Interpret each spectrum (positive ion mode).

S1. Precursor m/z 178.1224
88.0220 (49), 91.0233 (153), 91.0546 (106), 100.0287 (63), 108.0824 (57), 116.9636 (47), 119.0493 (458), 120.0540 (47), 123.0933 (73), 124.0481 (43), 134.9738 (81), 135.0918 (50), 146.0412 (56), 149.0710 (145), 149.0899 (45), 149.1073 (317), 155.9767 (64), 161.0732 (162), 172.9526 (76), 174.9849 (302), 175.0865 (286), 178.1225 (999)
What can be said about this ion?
Losses from the precursor: C3H9N to 119.0493. Assigned ions: 119.0493 C8H7O+, 108.0824 C7H10N+, 91.0546 C7H7+. Ion C11H16NO+, likely [M+H]+ of C11H15NO; structure open. It comes off at 114 s.

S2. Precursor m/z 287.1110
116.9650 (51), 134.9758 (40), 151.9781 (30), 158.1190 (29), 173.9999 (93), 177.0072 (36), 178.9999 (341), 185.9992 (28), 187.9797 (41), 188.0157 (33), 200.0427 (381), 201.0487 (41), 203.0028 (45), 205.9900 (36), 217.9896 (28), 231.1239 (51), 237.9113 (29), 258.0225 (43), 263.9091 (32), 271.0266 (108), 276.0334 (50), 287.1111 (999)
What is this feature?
Best ion formula, uncertain: C12H16N4NaO3+. Another ion of the same compound would help confirm this. It comes off at 112 s.

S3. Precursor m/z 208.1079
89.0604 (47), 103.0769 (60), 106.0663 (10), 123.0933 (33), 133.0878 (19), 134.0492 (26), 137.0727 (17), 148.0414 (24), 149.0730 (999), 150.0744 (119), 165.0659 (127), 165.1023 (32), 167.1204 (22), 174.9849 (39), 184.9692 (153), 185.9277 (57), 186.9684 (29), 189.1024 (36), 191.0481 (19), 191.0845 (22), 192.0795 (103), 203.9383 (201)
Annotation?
The ion is C10H14N3O2+. A better scan would help confirm this. Much of the strong signal is not assigned to this ion. It comes off at 101 s.

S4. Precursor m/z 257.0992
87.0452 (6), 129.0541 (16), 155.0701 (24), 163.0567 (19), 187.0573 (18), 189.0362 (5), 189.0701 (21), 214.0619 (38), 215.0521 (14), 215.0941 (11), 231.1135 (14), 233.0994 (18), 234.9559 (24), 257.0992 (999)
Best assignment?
Losses from the precursor: C3H6 to 215.0521, C5H8 to 189.0362. The ion is C10H18NaO6+. Another ion of the same compound would help confirm this. It comes off at 112 s.

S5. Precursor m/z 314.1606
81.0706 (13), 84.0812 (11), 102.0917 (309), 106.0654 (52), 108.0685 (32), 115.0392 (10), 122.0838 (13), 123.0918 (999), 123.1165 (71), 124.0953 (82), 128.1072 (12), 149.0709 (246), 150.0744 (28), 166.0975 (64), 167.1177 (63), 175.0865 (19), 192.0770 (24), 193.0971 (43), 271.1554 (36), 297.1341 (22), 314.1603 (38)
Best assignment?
Ranked ion formulas (unconfirmed): C16H20N5O2+ 0.76. The first would be C16H19N5O2 as [M+H]+. Under C16H20N5O2+: main product ions: 167.1177 C9H15N2O+, 166.0975 C8H12N3O+, 149.0709 C8H9N2O+, 123.1165 C9H15+, 123.0918 C7H11N2+, 102.0917 C5H12NO+. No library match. It comes off at 103 s.

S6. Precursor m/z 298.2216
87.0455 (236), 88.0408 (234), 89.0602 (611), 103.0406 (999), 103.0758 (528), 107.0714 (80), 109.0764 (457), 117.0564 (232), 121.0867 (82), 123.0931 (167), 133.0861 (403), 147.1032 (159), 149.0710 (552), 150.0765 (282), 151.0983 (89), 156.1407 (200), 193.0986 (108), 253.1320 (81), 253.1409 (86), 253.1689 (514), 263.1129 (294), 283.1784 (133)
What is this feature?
Best ion formula, uncertain: C13H32NO6+. A better scan would help confirm this. It comes off at 105 s.

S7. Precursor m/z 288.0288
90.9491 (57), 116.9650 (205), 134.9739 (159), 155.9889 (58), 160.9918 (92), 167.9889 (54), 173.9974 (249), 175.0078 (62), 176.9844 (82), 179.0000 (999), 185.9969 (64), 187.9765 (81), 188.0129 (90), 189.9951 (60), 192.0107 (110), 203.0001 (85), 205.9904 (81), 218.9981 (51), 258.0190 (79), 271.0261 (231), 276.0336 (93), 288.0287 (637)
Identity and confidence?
Probably not a sample metabolite as such: iron adduct ion, FeC10H16O6+. It comes off at 115 s.

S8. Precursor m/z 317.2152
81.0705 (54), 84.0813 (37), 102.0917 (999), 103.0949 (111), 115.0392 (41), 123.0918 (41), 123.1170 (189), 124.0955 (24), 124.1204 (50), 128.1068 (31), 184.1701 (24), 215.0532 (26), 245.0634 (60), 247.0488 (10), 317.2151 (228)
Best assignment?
Ion C16H30NO5+, likely [M+H]+ of C16H29NO5; structure open. The selected precursor is its M+1 isotope peak. It comes off at 104 s.

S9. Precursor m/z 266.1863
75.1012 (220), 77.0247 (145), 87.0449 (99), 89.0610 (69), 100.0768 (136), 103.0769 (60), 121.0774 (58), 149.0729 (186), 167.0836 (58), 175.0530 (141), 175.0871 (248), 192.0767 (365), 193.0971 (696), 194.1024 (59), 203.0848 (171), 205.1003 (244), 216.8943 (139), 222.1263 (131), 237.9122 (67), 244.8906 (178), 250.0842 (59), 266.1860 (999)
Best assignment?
The ion is C14H24N3O2+. A better scan would help confirm this. Much of the strong signal is not assigned to this ion. It comes off at 117 s.

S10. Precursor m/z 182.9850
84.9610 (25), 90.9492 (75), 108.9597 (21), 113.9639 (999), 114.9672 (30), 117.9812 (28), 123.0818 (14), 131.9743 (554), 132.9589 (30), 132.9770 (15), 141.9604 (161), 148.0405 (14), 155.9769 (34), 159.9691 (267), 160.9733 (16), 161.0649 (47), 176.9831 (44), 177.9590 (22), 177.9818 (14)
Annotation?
Reads as inorganic or metal-containing ion. It comes off at 115 s.

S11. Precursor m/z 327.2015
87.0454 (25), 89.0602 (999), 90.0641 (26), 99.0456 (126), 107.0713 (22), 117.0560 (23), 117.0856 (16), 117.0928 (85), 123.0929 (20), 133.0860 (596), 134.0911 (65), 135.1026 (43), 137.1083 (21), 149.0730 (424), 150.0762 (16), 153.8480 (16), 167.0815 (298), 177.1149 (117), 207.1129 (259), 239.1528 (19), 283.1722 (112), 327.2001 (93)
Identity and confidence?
Likely heptaethylene glycol, OCCOCCOCCOCCOCCOCCOCCO (C14H30O8, [M+H]+). Likely class: Organooxygen compounds. A better scan would help confirm this. It comes off at 109 s.
Candidates for C14H30O8 [M+H]+, with the chance of each: 78% heptaethylene glycol, OCCOCCOCCOCCOCCOCCOCCO; 22% other

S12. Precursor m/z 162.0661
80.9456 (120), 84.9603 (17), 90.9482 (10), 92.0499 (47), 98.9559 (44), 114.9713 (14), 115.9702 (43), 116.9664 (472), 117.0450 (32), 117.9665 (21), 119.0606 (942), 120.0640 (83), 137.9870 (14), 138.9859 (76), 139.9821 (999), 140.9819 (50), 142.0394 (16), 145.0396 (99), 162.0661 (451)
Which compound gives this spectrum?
Losses from the precursor: HNCO to 119.0606. Ion C8H8N3O+, likely [M+H]+ of C8H7N3O; structure open. Much of the strong signal is not assigned to this ion. It comes off at 115 s.

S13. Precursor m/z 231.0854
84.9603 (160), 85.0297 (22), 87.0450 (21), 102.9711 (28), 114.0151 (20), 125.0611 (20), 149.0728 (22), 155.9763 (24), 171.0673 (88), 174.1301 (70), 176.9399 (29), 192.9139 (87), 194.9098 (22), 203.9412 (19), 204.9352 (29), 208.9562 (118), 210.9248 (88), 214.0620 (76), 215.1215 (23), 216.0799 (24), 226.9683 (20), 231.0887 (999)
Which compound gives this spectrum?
By mass alone: 87.0450 C4H7O2+. No formula scored well. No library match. It comes off at 102 s.

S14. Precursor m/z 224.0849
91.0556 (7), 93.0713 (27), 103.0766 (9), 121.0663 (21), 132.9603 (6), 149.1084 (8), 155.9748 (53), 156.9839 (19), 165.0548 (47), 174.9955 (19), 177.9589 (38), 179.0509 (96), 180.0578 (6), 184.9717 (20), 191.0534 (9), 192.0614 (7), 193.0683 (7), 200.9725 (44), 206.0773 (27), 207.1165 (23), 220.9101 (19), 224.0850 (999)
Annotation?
By mass alone: 121.0663 C8H9O+, 93.0713 C7H9+, 91.0556 C7H7+. No formula scored well. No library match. It comes off at 102 s.

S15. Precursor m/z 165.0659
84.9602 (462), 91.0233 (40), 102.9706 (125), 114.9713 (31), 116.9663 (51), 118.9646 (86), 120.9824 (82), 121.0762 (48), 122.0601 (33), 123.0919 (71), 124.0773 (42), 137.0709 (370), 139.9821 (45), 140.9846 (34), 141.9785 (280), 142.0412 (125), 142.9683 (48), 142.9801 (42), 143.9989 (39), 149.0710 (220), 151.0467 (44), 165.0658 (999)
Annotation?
Losses from the precursor: CO to 137.0709, CO2 to 121.0762. Best ion formula, uncertain: C8H9N2O2+. It comes off at 114 s.

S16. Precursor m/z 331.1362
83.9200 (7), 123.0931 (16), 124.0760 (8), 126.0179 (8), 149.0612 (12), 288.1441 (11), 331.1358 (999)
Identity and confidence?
The ion is C13H24NaO8+. Another ion of the same compound would help confirm this. It comes off at 110 s.

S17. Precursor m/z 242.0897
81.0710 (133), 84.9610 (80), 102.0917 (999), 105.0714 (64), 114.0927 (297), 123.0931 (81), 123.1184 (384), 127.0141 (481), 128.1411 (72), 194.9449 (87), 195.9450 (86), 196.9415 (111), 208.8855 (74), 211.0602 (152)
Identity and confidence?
By mass alone: 123.0931 C7H11N2+, 105.0714 C8H9+, 81.0710 C6H9+. No formula scored well. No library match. It comes off at 106 s.

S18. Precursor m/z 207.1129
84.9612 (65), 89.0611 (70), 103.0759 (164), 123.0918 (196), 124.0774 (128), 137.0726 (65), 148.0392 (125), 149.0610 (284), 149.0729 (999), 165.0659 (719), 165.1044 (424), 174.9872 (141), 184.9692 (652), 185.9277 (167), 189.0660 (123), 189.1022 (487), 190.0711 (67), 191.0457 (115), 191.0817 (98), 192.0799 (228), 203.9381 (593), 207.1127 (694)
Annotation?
Losses from the precursor: H2O to 189.1022, C3H6 to 165.0659, C3H9N to 148.0392. Peaks explained: 189.1022 C11H13N2O+, 165.0659 C8H9N2O2+, 149.0610 C9H9O2+, 124.0774 C7H10NO+, 123.0918 C7H11N2+, 103.0759 C5H11O2+. Ion C11H15N2O2+, likely [M+H]+ of C11H14N2O2; structure open. Much of the strong signal is not assigned to this ion. It comes off at 104 s.

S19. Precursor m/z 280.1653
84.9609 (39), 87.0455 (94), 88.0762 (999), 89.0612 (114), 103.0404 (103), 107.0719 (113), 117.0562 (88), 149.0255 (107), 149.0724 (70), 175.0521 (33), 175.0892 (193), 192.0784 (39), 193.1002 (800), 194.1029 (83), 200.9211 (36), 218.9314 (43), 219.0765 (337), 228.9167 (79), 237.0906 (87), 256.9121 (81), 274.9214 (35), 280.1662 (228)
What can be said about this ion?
Fragments: 107.0719 C4H11O3+, 103.0404 C4H7O3+, 88.0762 C4H10NO+. Best ion formula, uncertain: C14H22N3O3+. It comes off at 109 s.

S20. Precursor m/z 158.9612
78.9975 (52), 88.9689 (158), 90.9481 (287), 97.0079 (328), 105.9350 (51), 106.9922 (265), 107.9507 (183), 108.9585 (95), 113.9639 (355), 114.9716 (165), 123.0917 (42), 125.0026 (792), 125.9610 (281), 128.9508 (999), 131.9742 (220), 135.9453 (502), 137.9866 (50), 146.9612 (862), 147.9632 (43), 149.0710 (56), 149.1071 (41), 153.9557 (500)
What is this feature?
Reads as inorganic or metal-containing ion. It comes off at 110 s.

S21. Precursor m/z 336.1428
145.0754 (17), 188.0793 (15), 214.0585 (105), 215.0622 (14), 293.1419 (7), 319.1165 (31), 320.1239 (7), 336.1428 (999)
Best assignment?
Losses from the precursor: NH3 to 319.1165. Fragment formulas: 319.1165 C16H16N4NaO2+, 214.0585 C9H9N3NaO2+, 188.0793 C8H11N3NaO+, 145.0754 C9H9N2+. Ion C16H19N5NaO2+, likely [M+Na]+ of C16H19N5O2; structure open. It comes off at 103 s.

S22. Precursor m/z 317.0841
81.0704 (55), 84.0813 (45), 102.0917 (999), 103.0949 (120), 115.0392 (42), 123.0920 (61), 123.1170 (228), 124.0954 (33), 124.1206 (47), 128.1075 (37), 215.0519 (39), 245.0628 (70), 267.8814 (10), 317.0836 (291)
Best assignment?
By mass alone: 123.0920 C7H11N2+, 81.0704 C6H9+. No formula scored well. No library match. It comes off at 103 s.

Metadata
Species: Homo sapiens
Mass spectrometer: Q Exactive
Preparation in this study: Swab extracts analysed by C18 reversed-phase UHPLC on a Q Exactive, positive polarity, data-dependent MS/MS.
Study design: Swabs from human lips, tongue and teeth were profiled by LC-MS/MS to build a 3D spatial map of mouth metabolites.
Method: C18 RP-UHPLC, Q Exactive, positive mode
Material: mouth swab
Data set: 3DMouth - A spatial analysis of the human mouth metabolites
Keywords: Human, Swab, Mouth, Teeth
